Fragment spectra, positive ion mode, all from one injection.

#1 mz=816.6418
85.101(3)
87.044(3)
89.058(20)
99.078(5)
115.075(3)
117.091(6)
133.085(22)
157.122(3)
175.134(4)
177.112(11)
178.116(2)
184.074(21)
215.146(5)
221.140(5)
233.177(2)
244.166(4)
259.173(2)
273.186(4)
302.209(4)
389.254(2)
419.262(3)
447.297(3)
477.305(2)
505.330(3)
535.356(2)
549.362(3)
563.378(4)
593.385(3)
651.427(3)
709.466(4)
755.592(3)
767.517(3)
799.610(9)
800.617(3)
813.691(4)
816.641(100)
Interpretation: By mass alone: 157.122 C9H17O2+, 117.091 C6H13O2+, 115.075 C6H11O2+, 87.044 C4H7O2+, 85.101 C6H13+. No formula scored well. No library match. It comes off at 8.2 min.

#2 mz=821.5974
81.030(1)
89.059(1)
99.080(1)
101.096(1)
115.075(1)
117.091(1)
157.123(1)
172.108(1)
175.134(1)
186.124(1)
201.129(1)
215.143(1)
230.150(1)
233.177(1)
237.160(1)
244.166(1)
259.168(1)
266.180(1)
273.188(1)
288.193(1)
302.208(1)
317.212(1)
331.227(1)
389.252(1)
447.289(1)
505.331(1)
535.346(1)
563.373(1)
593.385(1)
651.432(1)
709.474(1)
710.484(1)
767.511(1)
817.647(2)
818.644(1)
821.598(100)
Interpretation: Best ion formula, uncertain: C42H86NaO13+. This ion alone may not settle the call. It comes off at 8.2 min.
Annotated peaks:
  81.030: C3H6NaO+
  89.059: C4H9O2+
  99.080: C6H11O+
  101.096: C6H13O+
  115.075: C6H11O2+
  117.091: C6H13O2+
  157.123: C9H17O2+
  175.134: C9H19O3+
  215.143: C15H19O+
  259.168: C17H23O2+
  317.212: C20H29O3+
  331.227: C21H31O3+
  535.346: C25H52NaO10+
  563.373: C27H56NaO10+
  593.385: C28H58NaO11+
  821.598: precursor

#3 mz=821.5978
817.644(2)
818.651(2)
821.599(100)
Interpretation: Best ion formula, uncertain: C42H86NaO13+. This ion alone may not settle the call. It comes off at 8.2 min.

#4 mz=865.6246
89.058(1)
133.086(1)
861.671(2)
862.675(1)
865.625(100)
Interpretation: Best ion formula, uncertain: C44H90NaO14+. This ion alone may not settle the call. It comes off at 8.2 min.

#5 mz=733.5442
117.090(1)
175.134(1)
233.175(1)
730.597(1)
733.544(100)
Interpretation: The ion is C38H78NaO11+. Class: Organooxygen compounds. This ion alone may not settle the call. It comes off at 8.2 min.
Annotated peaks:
  117.090: C6H13O2+
  175.134: C9H19O3+
  233.175: C12H25O4+
  733.544: precursor

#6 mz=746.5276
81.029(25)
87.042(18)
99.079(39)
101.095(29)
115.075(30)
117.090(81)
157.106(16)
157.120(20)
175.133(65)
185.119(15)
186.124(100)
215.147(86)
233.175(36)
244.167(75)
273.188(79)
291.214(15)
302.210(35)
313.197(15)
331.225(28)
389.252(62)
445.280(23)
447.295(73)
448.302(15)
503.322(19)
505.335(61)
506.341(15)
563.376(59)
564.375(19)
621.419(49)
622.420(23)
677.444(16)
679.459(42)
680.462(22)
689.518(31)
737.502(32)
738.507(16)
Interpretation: By mass alone: 115.075 C6H11O2+. No formula scored well. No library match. It comes off at 8.2 min.

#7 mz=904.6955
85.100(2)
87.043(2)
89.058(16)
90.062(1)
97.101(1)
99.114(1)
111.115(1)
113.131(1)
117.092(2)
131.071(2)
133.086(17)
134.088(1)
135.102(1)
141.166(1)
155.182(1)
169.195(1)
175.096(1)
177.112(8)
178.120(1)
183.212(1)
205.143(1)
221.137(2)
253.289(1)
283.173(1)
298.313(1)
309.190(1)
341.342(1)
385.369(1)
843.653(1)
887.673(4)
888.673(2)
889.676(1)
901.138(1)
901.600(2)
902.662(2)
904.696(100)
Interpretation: C46H98NO15+; most likely C46H94O15 as [M+NH4]+. No structure assigned. It comes off at 8.1 min.

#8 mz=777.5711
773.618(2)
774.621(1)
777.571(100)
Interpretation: The ion is C40H82NaO12+. This ion alone may not settle the call. It comes off at 8.2 min.

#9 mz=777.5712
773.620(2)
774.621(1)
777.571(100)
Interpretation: Best ion formula, uncertain: C40H82NaO12+. This ion alone may not settle the call. It comes off at 8.2 min.

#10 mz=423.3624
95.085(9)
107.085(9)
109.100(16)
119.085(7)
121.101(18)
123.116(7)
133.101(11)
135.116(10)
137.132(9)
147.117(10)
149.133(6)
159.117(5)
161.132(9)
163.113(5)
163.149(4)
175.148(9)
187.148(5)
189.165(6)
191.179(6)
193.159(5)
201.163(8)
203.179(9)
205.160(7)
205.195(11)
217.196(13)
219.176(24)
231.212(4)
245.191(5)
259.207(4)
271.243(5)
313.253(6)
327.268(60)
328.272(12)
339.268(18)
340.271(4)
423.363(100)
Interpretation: C30H47O+; most likely C30H46O as [M+H]+. No structure assigned. It comes off at 8.2 min.
Annotated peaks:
  95.085: C7H11+
  107.085: C8H11+
  109.100: C8H13+
  119.085: C9H11+
  121.101: C9H13+
  123.116: C9H15+
  133.101: C10H13+
  135.116: C10H15+
  137.132: C10H17+
  147.117: C11H15+
  149.133: C11H17+
  159.117: C12H15+
  161.132: C12H17+
  175.148: C13H19+
  187.148: C14H19+
  191.179: C14H23+
  193.159: C13H21O+
  201.163: C15H21+
  203.179: C15H23+
  205.195: C15H25+
  217.196: C16H25+
  245.191: C17H25O+
  271.243: C20H31+
  313.253: C22H33O+
  327.268: C23H35O+ loss of C7H12
  339.268: C24H35O+ loss of C6H12
  423.363: precursor

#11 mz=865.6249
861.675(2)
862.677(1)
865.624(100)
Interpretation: Best ion formula, uncertain: C44H90NaO14+. This ion alone may not settle the call. It comes off at 8.2 min.

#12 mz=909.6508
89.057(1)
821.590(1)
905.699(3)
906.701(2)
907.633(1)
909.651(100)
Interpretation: Best ion formula, uncertain: C46H94NaO15+. This ion alone may not settle the call. It comes off at 8.2 min.

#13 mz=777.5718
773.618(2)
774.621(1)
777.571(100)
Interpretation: Best ion formula, uncertain: C40H82NaO12+. This ion alone may not settle the call. It comes off at 8.2 min.

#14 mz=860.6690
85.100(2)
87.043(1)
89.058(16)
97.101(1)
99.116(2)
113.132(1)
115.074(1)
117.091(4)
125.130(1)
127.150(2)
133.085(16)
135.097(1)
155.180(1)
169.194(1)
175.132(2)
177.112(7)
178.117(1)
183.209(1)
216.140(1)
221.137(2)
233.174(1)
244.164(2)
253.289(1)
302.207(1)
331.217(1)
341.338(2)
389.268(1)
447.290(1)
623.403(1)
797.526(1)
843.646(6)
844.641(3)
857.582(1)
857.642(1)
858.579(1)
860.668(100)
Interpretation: Best ion formula, uncertain: C44H94NO14+. This ion alone may not settle the call. It comes off at 8.2 min.
Annotated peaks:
  87.043: C4H7O2+
  97.101: C7H13+
  99.116: C7H15+
  113.132: C8H17+
  117.091: C6H13O2+
  133.085: C6H13O3+
  169.194: C12H25+
  175.132: C9H19O3+
  177.112: C8H17O4+
  221.137: C10H21O5+
  233.174: C12H25O4+
  253.289: C18H37+
  389.268: C24H37O4+
  447.290: C30H39O3+
  860.668: precursor

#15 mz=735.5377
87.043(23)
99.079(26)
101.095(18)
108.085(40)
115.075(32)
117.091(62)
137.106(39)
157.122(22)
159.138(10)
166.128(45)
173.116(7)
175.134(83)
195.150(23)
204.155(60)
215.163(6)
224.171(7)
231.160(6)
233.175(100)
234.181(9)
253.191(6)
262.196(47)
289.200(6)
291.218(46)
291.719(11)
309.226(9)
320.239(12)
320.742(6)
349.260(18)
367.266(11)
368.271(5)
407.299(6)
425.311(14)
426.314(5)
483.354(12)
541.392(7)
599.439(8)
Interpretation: By mass alone: 159.138 C9H19O2+, 157.122 C9H17O2+, 137.106 C8H13N2+, 117.091 C6H13O2+. No formula scored well. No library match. It comes off at 8.2 min.

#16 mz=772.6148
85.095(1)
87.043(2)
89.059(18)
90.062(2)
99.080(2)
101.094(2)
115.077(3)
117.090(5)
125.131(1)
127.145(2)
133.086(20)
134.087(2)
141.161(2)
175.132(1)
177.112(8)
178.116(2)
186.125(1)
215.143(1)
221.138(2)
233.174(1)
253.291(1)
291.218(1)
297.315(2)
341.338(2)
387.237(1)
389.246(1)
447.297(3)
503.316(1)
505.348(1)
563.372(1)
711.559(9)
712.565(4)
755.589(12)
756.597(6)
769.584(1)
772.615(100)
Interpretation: Best ion formula, uncertain: C40H86NO12+. It comes off at 8.2 min.
Annotated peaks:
  89.059: C4H9O2+
  99.080: C6H11O+
  117.090: C6H13O2+
  133.086: C6H13O3+
  175.132: C9H19O3+
  177.112: C8H17O4+
  215.143: C15H19O+
  221.138: C10H21O5+
  233.174: C12H25O4+
  297.315: C20H41O+
  387.237: C20H35O7+
  711.559: C38H79O11+ loss of C2H7NO
  755.589: C40H83O12+ loss of NH3
  772.615: precursor
Ranked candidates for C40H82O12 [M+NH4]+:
  CCCCCCCCCCCCCCCCCCOCCOCCOCCOCCOCCOCCOCCOCCOCCOCCOCCO: 19%
  not listed: 81%
